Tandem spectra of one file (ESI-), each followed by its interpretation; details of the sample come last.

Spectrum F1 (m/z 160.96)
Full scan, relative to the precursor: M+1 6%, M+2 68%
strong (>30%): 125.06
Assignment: Ion formula probably C6H3Cl2O-. This scan alone may not settle the call. tR 2704 s. Collision energy 35.

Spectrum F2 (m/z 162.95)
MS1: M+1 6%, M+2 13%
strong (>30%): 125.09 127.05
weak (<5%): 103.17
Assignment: Ion formula probably C6H3Cl2O-. The selected precursor is its M+2 isotope peak. tR 2707 s. Collision energy 35.

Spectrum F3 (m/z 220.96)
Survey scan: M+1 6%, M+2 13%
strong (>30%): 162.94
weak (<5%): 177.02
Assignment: [M-H]- of C8H6Cl2O3; best candidate, uncertain: 2,4-Dichlorophenoxyacetic acid, O=C(O)COc1ccc(Cl)cc1Cl. Class: Benzene and substituted derivatives. The selected precursor is its M+2 isotope peak. tR 2699 s. Collision energy 35.

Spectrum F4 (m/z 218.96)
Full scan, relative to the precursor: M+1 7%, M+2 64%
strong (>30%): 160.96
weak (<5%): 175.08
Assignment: [M-H]- of C8H6Cl2O3; best candidate, uncertain: 2,4-Dichlorophenoxyacetic acid, O=C(O)COc1ccc(Cl)cc1Cl. tR 2693 s. Collision energy 35.

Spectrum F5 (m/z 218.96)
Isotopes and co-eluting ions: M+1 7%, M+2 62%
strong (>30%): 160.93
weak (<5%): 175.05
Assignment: Ion formula probably C8H5Cl2O3-. This scan alone may not settle the call. tR 2686 s. Collision energy 35.

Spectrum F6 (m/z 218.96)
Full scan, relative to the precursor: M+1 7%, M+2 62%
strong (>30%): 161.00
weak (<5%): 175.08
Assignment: Ion formula probably C8H5Cl2O3-. This scan alone may not settle the call. tR 2702 s. Collision energy 35.

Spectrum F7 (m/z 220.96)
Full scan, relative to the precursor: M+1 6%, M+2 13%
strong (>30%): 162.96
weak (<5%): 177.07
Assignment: Composition C8H5Cl2O3-; not identified further. The selected precursor is its M+2 isotope peak. tR 2692 s. Collision energy 35.

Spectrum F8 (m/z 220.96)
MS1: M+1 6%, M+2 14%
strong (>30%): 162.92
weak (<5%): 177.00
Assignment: Ion formula probably C8H5Cl2O3-. The selected precursor is its M+2 isotope peak. tR 2689 s. Collision energy 35.

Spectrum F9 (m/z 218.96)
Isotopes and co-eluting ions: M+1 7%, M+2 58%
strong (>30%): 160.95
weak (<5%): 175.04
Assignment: [M-H]- of C8H6Cl2O3; best candidate, uncertain: 2,4-Dichlorophenoxyacetic acid, O=C(O)COc1ccc(Cl)cc1Cl. tR 2707 s. Collision energy 35.

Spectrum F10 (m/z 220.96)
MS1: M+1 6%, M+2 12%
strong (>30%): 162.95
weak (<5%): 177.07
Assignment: Composition C8H5Cl2O3-; not identified further. The selected precursor is its M+2 isotope peak. tR 2706 s. Collision energy 35.

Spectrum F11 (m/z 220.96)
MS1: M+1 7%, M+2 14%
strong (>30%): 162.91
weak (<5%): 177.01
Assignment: Ion formula probably C8H5Cl2O3-. The selected precursor is its M+2 isotope peak. tR 2696 s. Collision energy 35.

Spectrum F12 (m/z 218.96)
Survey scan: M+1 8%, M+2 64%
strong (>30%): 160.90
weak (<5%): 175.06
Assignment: Ion formula probably C8H5Cl2O3-. This scan alone may not settle the call. tR 2691 s. Collision energy 35.

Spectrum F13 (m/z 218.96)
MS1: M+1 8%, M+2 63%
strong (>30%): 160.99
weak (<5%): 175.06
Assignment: Composition C8H5Cl2O3-; not identified further. This scan alone may not settle the call. tR 2695 s. Collision energy 35.

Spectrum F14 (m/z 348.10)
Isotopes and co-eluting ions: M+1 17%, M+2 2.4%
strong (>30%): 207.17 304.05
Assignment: Ion formula probably C16H18N3O4S-. This scan alone may not settle the call. tR 2699 s. Collision energy 35.

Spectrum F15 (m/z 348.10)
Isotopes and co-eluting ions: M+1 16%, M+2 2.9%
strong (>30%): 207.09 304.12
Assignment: Tentatively Ampicillin, CC1(C)SC2C(NC(=O)C(N)c3ccccc3)C(=O)N2C1C(=O)O or a related isomer (C16H19N3O4S, [M-H]-). This scan alone may not settle the call. tR 2701 s. Collision energy 35.
Possible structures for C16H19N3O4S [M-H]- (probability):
  Ampicillin, CC1(C)SC2C(NC(=O)C(N)c3ccccc3)C(=O)N2C1C(=O)O: 0.56
  CC1(C)SC2CN(NC(=O)Cc3ccccc3)C(=O)N2C1C(=O)O: 0.06
  Penicillin T, CC1(C)SC2C(NC(=O)Cc3ccc(N)cc3)C(=O)N2C1C(=O)O: 0.06
  cephradine, CC1=C(C(=O)O)N2C(=O)C(NC(=O)C(N)C3=CCC=CC3)C2SC1: 0.04
  none of these: 0.28

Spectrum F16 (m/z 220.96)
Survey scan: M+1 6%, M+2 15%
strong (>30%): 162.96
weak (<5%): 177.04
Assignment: Composition C8H5Cl2O3-; not identified further. The selected precursor is its M+2 isotope peak. tR 2687 s. Collision energy 35.

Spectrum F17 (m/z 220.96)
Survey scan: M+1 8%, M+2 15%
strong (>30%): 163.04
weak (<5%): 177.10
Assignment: Composition C8H5Cl2O3-; not identified further. The selected precursor is its M+2 isotope peak. tR 2694 s. Collision energy 35.

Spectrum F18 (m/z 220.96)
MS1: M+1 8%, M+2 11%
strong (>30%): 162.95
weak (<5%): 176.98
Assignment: Composition C8H5Cl2O3-; not identified further. The selected precursor is its M+2 isotope peak. tR 2698 s. Collision energy 35.

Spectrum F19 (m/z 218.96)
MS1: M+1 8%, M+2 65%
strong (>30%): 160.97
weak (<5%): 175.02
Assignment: Ion formula probably C8H5Cl2O3-. tR 2690 s. Collision energy 35.

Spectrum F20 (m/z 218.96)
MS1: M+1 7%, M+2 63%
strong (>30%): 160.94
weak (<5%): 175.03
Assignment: Composition C8H5Cl2O3-; not identified further. This scan alone may not settle the call. tR 2706 s. Collision energy 35.

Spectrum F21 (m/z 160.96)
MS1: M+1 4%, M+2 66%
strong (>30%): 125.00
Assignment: Ion formula probably C6H3Cl2O-. This scan alone may not settle the call. tR 2690 s. Collision energy 35.

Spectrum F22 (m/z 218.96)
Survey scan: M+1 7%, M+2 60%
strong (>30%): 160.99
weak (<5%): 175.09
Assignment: Ion formula probably C8H5Cl2O3-. This scan alone may not settle the call. tR 2704 s. Collision energy 35.

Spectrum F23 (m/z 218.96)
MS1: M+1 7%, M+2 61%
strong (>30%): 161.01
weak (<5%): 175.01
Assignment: Ion formula probably C8H5Cl2O3-. This scan alone may not settle the call. tR 2697 s. Collision energy 35.

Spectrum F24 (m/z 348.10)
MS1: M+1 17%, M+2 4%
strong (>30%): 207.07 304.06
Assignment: Tentatively Ampicillin, CC1(C)SC2C(NC(=O)C(N)c3ccccc3)C(=O)N2C1C(=O)O or a related isomer (C16H19N3O4S, [M-H]-). This scan alone may not settle the call. tR 2706 s. Collision energy 35.
Possible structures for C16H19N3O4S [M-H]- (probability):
  Ampicillin, CC1(C)SC2C(NC(=O)C(N)c3ccccc3)C(=O)N2C1C(=O)O: 0.56
  CC1(C)SC2CN(NC(=O)Cc3ccccc3)C(=O)N2C1C(=O)O: 0.06
  Penicillin T, CC1(C)SC2C(NC(=O)Cc3ccc(N)cc3)C(=O)N2C1C(=O)O: 0.06
  cephradine, CC1=C(C(=O)O)N2C(=O)C(NC(=O)C(N)C3=CCC=CC3)C2SC1: 0.04
  none of these: 0.28

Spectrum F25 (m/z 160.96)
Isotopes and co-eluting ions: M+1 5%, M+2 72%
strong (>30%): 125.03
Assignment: Ion formula probably C6H3Cl2O-. This scan alone may not settle the call. tR 2694 s. Collision energy 35.

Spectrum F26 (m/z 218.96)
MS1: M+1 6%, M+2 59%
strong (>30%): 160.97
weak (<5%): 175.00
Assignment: Ion formula probably C8H5Cl2O3-. tR 2698 s. Collision energy 35.

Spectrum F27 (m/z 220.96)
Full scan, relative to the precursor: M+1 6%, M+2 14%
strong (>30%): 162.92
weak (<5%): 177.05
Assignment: Ion formula probably C8H5Cl2O3-. The selected precursor is its M+2 isotope peak. tR 2701 s. Collision energy 35.

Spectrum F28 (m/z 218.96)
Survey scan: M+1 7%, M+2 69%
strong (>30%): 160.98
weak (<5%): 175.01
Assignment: Ion formula probably C8H5Cl2O3-. tR 2688 s. Collision energy 35.

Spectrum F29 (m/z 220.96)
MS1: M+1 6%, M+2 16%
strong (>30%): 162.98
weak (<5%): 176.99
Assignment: Ion formula probably C8H5Cl2O3-. The selected precursor is its M+2 isotope peak. tR 2708 s. Collision energy 35.

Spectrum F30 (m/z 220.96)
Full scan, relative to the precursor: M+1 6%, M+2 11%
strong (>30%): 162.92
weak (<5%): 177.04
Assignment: Composition C8H5Cl2O3-; not identified further. The selected precursor is its M+2 isotope peak. tR 2690 s. Collision energy 35.

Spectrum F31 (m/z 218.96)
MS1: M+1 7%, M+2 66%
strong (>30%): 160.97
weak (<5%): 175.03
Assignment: Ion formula probably C8H5Cl2O3-. tR 2700 s. Collision energy 35.

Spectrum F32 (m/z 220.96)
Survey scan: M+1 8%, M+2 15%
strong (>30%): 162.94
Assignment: Composition C8H5Cl2O3-; not identified further. The selected precursor is its M+2 isotope peak. tR 2705 s. Collision energy 35.

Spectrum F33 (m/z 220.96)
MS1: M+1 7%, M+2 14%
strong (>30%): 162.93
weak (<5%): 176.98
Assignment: Composition C8H5Cl2O3-; not identified further. The selected precursor is its M+2 isotope peak. tR 2703 s. Collision energy 35.

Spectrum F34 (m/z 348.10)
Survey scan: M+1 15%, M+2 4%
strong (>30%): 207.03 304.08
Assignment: Tentatively Ampicillin, CC1(C)SC2C(NC(=O)C(N)c3ccccc3)C(=O)N2C1C(=O)O or a related isomer (C16H19N3O4S, [M-H]-). This scan alone may not settle the call. tR 2704 s. Collision energy 35.
Possible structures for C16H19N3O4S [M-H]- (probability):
  Ampicillin, CC1(C)SC2C(NC(=O)C(N)c3ccccc3)C(=O)N2C1C(=O)O: 0.56
  CC1(C)SC2CN(NC(=O)Cc3ccccc3)C(=O)N2C1C(=O)O: 0.06
  Penicillin T, CC1(C)SC2C(NC(=O)Cc3ccc(N)cc3)C(=O)N2C1C(=O)O: 0.06
  cephradine, CC1=C(C(=O)O)N2C(=O)C(NC(=O)C(N)C3=CCC=CC3)C2SC1: 0.04
  none of these: 0.28

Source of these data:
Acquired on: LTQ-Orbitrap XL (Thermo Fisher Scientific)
Sample: a blank or control run
Study: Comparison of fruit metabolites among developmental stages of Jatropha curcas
